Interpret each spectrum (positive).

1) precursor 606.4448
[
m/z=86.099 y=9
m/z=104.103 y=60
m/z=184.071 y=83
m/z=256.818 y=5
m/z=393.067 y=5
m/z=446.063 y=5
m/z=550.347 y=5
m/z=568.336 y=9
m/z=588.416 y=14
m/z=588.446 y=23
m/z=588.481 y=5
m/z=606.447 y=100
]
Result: Composition C32H65NO7P+; not identified further. This scan alone may not settle the call. Eluted at 179 s.

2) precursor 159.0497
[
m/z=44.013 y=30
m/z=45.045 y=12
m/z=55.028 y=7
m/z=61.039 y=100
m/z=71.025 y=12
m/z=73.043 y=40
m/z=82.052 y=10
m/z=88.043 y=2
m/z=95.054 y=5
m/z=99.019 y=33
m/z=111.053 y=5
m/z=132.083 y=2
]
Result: [M+H]+ of C4H6N4O3, probably Allantoin, NC(=O)NC1N=C(O)N=C1O. Likely class: Azoles. Confidence 0.75. Eluted at 179 s.
Peaks: 44.013: CH2NO+; 55.028: C2H3N2+; 99.019: C3H3N2O2+ (CH4N2O lost)
Ranked candidates for C4H6N4O3 [M+H]+: 0.75 Allantoin, NC(=O)NC1N=C(O)N=C1O; 0.06 5-diazenyl-6-hydroxy-1,3-diazinane-2,4-dione, N=NC1C(=O)NC(=O)NC1O; 0.06 (5-hydroxy-2-oxo-1H-imidazol-3-yl)urea, NC(=O)Nn1cc(O)[nH]c1=O; 0.13 something else

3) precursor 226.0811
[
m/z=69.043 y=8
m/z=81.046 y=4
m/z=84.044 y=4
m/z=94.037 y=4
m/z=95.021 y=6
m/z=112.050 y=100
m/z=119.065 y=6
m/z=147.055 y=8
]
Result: [M+H]+ of C9H11N3O4; best candidate, uncertain: Ancitabine, N=c1ccn2c(n1)OC1C(O)C(CO)OC12. Confidence 0.58. Eluted at 179 s.
Peaks: 112.050: C4H6N3O+; 147.055: C8H7N2O+ (CH5NO3 lost)
Ranked candidates for C9H11N3O4 [M+H]+: 0.58 Ancitabine, N=c1ccn2c(n1)OC1C(O)C(CO)OC12; 0.08 3'-deoxy-3',4'-didehydro-cytidine, Nc1ccn(C2OC(CO)=CC2O)c(=O)n1; 0.08 N=c1ccn2c(n1)OCC1C(O)C(O)OC12; 0.07 N=c1ccn2c(n1)OC1C(CO)C(O)OC12; 0.19 something else

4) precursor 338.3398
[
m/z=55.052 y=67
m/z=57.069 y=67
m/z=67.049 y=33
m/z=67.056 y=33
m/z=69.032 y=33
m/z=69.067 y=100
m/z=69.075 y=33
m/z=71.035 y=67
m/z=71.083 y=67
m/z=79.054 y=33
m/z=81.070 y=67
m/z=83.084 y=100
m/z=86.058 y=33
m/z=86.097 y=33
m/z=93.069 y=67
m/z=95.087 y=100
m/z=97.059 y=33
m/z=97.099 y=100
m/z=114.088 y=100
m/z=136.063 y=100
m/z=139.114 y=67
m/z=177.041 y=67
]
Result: Tentative composition C22H44NO+. Much of the strong signal is not assigned to this ion. Eluted at 179 s.

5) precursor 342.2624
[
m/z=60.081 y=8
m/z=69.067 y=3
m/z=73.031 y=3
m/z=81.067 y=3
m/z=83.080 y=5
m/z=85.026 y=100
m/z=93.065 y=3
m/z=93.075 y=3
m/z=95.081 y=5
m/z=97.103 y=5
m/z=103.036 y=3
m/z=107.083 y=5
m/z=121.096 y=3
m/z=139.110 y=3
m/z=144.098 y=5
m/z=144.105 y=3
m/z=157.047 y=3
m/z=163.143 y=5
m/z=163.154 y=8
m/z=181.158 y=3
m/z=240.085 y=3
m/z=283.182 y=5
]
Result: Low-mass fragments fit 163.154 C6H19N4O+, 163.143 C7H19N2O2+, 60.081 C3H10N+. Formula: undetermined. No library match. Eluted at 179 s.

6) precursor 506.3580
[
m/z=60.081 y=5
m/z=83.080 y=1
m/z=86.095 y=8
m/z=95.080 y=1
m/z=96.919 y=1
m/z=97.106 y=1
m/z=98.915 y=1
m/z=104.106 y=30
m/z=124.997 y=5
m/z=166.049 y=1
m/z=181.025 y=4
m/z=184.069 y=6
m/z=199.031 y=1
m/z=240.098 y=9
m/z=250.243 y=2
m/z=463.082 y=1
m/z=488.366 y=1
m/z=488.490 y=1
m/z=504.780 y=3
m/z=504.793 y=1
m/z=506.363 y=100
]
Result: Tentative composition C26H53NO6P+. This scan alone may not settle the call. Confidence 0.73. Eluted at 179 s.
Peaks: 60.081: C3H10N+; 104.106: C5H14NO+; 181.025: C5H10O5P+; 240.098: C8H19NO5P+; 506.363: C26H53NO6P+ precursor

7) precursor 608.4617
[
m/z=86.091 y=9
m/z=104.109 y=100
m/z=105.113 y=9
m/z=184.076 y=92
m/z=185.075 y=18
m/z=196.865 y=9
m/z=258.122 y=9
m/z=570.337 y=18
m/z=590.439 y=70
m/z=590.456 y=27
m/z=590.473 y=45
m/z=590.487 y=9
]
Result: Tentative composition C32H67NO7P+. Eluted at 179 s.

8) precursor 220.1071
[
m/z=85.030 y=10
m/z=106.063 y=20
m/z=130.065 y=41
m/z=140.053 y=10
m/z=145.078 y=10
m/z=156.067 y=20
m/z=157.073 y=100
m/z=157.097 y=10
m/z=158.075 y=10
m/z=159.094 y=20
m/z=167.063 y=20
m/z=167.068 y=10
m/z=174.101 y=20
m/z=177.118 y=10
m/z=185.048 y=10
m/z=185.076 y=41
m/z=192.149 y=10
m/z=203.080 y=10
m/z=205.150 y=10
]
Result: Tentative composition C11H14N3O2+. The call may need more than this one scan. Much of the strong signal is not assigned to this ion. Eluted at 180 s.

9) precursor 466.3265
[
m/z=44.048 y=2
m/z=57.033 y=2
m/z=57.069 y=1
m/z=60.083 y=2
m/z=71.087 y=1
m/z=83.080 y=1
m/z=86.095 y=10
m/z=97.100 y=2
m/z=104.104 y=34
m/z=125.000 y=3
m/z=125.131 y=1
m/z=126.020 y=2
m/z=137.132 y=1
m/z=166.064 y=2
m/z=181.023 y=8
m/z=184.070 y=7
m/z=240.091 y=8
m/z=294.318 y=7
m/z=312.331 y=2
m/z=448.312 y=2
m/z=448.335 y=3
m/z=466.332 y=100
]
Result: Composition C23H49NO6P+; not identified further. This scan alone may not settle the call. Eluted at 180 s.

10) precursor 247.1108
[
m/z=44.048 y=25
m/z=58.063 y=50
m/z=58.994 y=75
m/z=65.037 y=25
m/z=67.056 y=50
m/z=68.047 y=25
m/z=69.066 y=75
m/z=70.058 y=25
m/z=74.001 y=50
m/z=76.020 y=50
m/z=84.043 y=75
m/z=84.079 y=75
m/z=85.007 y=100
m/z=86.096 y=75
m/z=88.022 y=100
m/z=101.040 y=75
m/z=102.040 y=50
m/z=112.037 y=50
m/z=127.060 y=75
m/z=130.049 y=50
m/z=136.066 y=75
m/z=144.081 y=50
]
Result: Tentative composition C10H19N2O3S+. The call may need more than this one scan. Eluted at 180 s.

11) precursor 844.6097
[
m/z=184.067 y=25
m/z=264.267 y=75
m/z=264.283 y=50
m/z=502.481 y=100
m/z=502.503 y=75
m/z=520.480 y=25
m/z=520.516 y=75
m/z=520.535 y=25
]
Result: Tentatively the lipid Hex2Cer 34:1;O2 (C46H87NO13, [M+H-H2O]+). Eluted at 181 s.

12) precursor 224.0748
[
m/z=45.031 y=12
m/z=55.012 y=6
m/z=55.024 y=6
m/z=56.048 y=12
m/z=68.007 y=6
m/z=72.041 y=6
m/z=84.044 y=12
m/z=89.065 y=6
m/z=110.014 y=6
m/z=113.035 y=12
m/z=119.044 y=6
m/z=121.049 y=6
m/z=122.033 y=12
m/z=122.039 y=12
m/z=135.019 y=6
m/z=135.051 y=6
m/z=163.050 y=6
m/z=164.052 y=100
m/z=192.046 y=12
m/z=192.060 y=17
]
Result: Low-mass fragments fit 84.044 C4H6NO+. Tentative formulas, best first: C11H14NO2S+ 0.36. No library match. Eluted at 181 s.

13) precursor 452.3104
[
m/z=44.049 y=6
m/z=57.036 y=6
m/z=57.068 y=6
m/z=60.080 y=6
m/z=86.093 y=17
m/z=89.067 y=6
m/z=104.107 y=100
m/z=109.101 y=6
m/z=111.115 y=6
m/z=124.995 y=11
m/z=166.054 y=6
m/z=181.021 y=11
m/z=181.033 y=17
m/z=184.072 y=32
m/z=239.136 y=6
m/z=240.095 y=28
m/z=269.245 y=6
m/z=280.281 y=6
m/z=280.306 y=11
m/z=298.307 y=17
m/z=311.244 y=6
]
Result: Tentatively the lipid LPC O-14:1 (C22H46NO6P, [M+H]+). Confidence 0.62. Eluted at 181 s.
Peaks: 44.049: C2H6N+; 60.080: C3H10N+; 104.107: C5H14NO+; 109.101: C8H13+; 184.072: C5H15NO4P+; 269.245: C17H33O2+

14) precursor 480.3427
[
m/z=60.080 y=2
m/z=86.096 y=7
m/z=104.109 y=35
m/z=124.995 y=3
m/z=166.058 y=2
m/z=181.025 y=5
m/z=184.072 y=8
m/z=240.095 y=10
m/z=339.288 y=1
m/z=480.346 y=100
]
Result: Composition C24H51NO6P+; not identified further. Eluted at 181 s.

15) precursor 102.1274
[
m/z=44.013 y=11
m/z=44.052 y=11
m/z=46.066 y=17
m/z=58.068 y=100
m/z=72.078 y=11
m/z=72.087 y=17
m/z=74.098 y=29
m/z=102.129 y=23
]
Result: Composition C6H16N+; not identified further. This scan alone may not settle the call. Much of the strong signal is not assigned to this ion. Eluted at 182 s.

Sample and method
Organism: Homo sapiens
Mass spectrometer: ABI Sciex 6600 TripleTOF
Study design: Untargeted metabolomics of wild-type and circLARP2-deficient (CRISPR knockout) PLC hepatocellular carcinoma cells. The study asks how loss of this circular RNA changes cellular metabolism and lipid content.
Genotype: circLARP2 knockout
Strain: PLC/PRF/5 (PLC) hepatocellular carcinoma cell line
Material: Cultured cells
Run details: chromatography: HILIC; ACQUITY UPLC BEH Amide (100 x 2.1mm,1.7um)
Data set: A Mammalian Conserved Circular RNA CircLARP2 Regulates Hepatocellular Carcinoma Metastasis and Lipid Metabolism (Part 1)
